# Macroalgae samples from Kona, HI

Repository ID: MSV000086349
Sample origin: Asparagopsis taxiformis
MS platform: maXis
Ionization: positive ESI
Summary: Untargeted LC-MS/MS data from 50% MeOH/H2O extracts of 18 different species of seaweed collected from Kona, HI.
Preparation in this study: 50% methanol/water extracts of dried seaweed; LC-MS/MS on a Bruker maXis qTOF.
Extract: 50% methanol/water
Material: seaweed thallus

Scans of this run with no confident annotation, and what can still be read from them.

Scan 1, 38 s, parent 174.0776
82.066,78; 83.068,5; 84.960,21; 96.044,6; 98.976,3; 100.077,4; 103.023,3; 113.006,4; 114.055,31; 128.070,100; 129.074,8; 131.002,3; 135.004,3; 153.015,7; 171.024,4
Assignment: Fragments with one fitting formula: 128.070 C6H10NO2+, 82.066 C5H8N+.

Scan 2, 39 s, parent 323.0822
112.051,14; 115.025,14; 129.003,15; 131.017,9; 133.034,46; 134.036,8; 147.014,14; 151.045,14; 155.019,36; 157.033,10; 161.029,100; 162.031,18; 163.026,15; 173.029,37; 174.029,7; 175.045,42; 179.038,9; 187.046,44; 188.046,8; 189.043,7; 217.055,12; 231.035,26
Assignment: Losses from the precursor: C6H10O5 to 161.029. Fragments with one fitting formula: 112.051 C4H6N3O+.

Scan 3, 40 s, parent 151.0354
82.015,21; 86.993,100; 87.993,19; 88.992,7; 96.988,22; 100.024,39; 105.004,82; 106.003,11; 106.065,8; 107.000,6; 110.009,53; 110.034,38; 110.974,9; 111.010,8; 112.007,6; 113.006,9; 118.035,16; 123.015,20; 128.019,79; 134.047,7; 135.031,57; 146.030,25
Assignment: No annotation.

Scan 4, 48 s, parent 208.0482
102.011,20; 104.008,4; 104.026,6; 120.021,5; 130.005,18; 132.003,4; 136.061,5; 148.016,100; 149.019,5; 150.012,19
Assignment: Tentative formulas, best first: C6H11ClN3O3+ (50% of fragment height); C5H11N3O4P+ (61% of fragment height).

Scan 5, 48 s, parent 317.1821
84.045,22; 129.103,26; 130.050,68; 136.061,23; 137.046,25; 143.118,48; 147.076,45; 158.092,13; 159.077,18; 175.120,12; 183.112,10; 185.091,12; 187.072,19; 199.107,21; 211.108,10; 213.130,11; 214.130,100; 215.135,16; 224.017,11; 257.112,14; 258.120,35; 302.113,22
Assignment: Fragments with one fitting formula: 159.077 C6H11N2O3+, 158.092 C6H12N3O2+, 130.050 C5H8NO3+, 129.103 C6H13N2O+, 84.045 C4H6NO+. Commonly read as 84.045 (glutamate or glutamine fragment), though other structures fit.

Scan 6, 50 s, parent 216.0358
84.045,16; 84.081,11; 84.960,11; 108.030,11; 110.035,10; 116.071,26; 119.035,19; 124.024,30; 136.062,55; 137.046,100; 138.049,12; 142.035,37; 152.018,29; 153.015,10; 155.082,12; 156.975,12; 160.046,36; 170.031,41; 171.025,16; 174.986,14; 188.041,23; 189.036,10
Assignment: Losses from the precursor: CO to 188.041, CH2O2 to 170.031, C2H2O3 to 142.035. Fragments with one fitting formula: 137.046 C5H5N4O+, 110.035 C4H4N3O+.

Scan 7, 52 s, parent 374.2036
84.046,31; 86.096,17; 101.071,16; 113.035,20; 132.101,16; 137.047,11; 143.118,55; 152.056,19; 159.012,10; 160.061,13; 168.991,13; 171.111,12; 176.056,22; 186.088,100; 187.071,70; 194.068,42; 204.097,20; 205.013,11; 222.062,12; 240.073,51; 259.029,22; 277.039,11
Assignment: Tentative composition C15H28N5O6+. (p = 0.76).
Fragment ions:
  86.096: C5H12N+
  101.071: C4H9N2O+
  113.035: C4H5N2O2+
  137.047: C5H5N4O+
  143.118: C7H15N2O+
  160.061: C6H10NO4+
  186.088: C7H12N3O3+
  187.071: C7H11N2O4+
  194.068: C7H8N5O2+
  204.097: C7H14N3O4+

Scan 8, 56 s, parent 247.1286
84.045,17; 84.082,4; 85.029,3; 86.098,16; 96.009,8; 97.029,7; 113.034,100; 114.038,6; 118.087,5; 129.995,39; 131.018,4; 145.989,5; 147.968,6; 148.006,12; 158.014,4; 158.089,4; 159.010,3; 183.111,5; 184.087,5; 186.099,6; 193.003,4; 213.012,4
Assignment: Likely formula C10H18N2O5 ([M+H]+, ion C10H19N2O5+). A better scan would help confirm this. (p = 0.73).
Structure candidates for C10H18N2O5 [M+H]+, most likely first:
  2-amino-5-[[(1S)-1-carboxybutyl]amino]-5-oxopentanoic acid, CCCC(NC(=O)CCC(N)C(=O)O)C(=O)O (0.14)
  gamma-glutamylvaline, CC(C)C(NC(=O)CCC(N)C(=O)O)C(=O)O (0.09)
  none of these (0.77)
Fragment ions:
  84.045: C4H6NO+
  96.009: C4H2NO2+
  97.029: C5H5O2+
  113.034: C4H5N2O2+
  118.087: C5H12NO2+
